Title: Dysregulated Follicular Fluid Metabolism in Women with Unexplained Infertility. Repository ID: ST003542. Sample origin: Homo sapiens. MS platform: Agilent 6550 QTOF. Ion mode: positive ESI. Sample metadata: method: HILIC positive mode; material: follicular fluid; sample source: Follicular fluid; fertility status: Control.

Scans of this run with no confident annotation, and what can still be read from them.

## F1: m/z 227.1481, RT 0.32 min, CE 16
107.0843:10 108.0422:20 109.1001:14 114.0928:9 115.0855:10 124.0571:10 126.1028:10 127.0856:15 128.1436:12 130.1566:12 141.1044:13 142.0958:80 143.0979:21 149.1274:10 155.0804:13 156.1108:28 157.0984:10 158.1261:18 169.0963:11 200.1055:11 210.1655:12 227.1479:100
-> Fragments with one fitting formula: 142.0958 C6H12N3O+, 127.0856 C6H11N2O+, 115.0855 C5H11N2O+. No formula scored well. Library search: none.

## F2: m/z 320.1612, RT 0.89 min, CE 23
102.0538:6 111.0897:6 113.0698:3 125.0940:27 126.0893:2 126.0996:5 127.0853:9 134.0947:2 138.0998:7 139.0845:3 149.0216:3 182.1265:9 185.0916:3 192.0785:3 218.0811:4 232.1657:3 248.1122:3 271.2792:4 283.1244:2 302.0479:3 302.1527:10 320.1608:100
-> Fragments with one fitting formula: 139.0845 C7H11N2O+, 134.0947 C9H12N+, 127.0853 C6H11N2O+, 113.0698 C5H9N2O+, 102.0538 C4H8NO2+. No formula scored well. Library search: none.

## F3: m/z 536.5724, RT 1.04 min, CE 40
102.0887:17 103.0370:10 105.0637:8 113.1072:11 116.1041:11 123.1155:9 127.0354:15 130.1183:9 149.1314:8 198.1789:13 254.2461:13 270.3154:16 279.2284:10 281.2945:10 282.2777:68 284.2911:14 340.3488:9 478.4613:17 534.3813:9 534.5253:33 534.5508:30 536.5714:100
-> Ion formula probably C36H74NO+. This spectrum alone may not be enough to confirm it.

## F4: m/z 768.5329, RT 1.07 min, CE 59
102.0903:6[C5H12NO+] 209.1256:5[C11H17N2O2+] 293.1856:4 302.1854:6 358.2445:3 376.2565:100[C23H36O4+•]
-> [2M+NH4]+ of C21H33N3O3; best candidate, uncertain: CC(C)(C)C(=O)Nc1cc(NC(=O)C(C)(C)C)cc(NC(=O)C(C)(C)C)c1. This ion alone may not settle the call.

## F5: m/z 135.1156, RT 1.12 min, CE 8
105.0700:8 106.0683:8 107.0834:60[C8H11+ loss of C2H4] 117.0669:7 119.0344:2 119.0833:28[C9H11+ loss of CH4] 120.0931:4 135.1153:100[C10H15+ precursor]
-> C10H15+; most likely C10H16O as [M+H-H2O]+. No structure assigned. A better scan would help confirm this.
Structure candidates for C10H16O [M+H-H2O]+, most likely first: Carveol, C=C(C)C1CC=C(C)C(O)C1 15% | 1,6,6-trimethyl-2-methylidenecyclohex-3-en-1-ol, C=C1C=CCC(C)(C)C1(C)O 6% | none of these 79%

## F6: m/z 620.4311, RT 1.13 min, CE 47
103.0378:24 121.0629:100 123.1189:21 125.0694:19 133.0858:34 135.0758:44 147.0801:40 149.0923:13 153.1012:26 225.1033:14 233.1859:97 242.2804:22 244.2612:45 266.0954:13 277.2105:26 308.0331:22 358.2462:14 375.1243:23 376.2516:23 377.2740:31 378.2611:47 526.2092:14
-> Fragments with one fitting formula: 125.0694 C6H9N2O+, 103.0378 C4H7O3+. No formula scored well. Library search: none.

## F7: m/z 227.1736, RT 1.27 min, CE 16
100.1100:1 102.0886:2 103.0181:1 111.0897:1 113.1049:13 114.0904:28[C6H12NO+] 115.0931:1 116.0713:1 118.0320:1 125.1294:3 127.0890:1 127.1200:1 142.0895:1 143.0991:2 169.0922:3 180.1124:1 191.0762:2 199.1115:1 209.1268:1 209.1622:14[C12H21N2O+ loss of H2O] 210.1664:2 227.1730:100[C12H23N2O2+ precursor]
-> Ion formula C12H23N2O2+; adduct and structure open. A better scan would help confirm this.

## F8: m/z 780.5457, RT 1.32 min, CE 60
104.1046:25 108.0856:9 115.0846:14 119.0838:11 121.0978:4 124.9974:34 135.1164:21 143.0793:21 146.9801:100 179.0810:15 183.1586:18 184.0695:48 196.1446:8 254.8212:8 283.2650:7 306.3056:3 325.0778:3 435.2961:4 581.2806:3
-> Ion formula C42H80NNaO8P+; adduct and structure open. This ion alone may not settle the call.

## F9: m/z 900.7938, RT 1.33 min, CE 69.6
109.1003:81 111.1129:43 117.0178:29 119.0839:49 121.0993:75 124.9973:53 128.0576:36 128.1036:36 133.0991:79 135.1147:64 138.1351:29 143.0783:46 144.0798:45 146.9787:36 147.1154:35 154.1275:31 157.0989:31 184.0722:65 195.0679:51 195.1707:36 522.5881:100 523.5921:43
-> Fragments with one fitting formula: 147.1154 C11H15+, 119.0839 C9H11+, 109.1003 C8H13+. No formula scored well. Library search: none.

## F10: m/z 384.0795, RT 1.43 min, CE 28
100.0752:5[C5H10NO+] 102.0897:10[C5H12NO+] 107.0713:5 108.0739:4 111.0787:3 111.1129:2 114.0908:3 115.0854:5[C5H11N2O+] 121.0507:4 138.0532:100[C7H8NO2+] 139.0569:6 143.0783:2 151.1445:3 152.0709:3 153.0755:6 163.0473:2 165.0103:3 198.1551:3 200.0339:19[C8H7FNO4+] 202.0811:2 238.1111:3 364.1912:3
-> [M+H]+ of C16H15F2N3O4S; a weak lead is COc1ccnc(CS(=O)c2nc3ccc(C(O)(F)F)cc3[nH]2)c1OC or something close to it.
Structure candidates for C16H15F2N3O4S [M+H]+, most likely first: Pantoprazole, COc1ccnc(CS(=O)c2nc3cc(OC(F)F)ccc3[nH]2)c1OC 30% | COc1ccnc(CS(=O)c2nc3ccc(C(O)(F)F)cc3[nH]2)c1OC 5% | COc1ccnc(CS(=O)n2cnc3cc(OC(F)F)ccc32)c1OC 4% | none of these 61%

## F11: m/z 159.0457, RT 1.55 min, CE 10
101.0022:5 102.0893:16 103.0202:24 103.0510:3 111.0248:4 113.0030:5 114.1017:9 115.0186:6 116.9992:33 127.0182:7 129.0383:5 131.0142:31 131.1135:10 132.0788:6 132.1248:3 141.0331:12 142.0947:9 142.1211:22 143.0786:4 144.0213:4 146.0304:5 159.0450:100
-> Losses from the precursor: C2H4 to 131.0142, CH4O to 127.0182, C3H6 to 116.9992, C2H6O to 113.0030. No formula scored well. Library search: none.

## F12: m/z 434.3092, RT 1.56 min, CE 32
107.0833:26 111.0422:10[C6H7O2+] 112.8956:3 114.0903:3 118.0713:3 119.0842:100[C9H11+] 120.0880:7 127.0965:3 129.0522:5 129.0633:4 135.0792:29[C9H11O+] 136.0818:4 141.0858:3 141.1001:3 143.0785:4 169.0942:14[C6H11N5O+•] 209.1641:3 212.1369:7[C10H18N3O2+] 222.1135:3 266.1036:3 271.1133:3 321.1400:3
-> Ion formula probably C23H40N5O3+. This ion alone may not settle the call.

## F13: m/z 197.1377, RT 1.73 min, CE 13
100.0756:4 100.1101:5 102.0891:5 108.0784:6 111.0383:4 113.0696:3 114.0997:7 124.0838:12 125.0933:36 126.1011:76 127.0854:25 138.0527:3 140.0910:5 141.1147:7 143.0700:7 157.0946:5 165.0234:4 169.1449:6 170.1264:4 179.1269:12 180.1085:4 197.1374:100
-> Losses from the precursor: H2O to 179.1269. Ranked ion formulas (unconfirmed): C9H17N4O+, score 0.82. Top candidate: [M+H]+ of C9H16N4O. If C9H17N4O+: main product ions: 179.1269 C9H15N4+, 170.1264 C8H16N3O+, 127.0854 C6H11N2O+, 126.1011 C6H12N3+, 113.0696 C5H9N2O+, 100.1101 C6H14N+. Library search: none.

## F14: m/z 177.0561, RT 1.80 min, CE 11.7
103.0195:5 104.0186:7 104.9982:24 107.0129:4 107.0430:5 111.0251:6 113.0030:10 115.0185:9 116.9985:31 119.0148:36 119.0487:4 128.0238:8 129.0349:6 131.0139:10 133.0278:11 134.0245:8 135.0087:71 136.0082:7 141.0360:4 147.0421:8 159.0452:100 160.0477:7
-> Likely aluminium adduct ion: AlC5H12NO4+.

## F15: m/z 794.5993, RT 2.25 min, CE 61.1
104.1042:3 111.0783:3 114.0875:2 124.9972:21 139.0501:3 146.9799:4 157.0989:3 184.0712:100[C5H15NO4P+] 185.0749:5 186.0744:3 202.1009:3 225.1721:2 227.1958:3 236.1466:3 280.1203:3
-> A weak lead: PC 38:3, C46H86NO8P, [M+H-H2O]+. This ion alone may not settle the call.
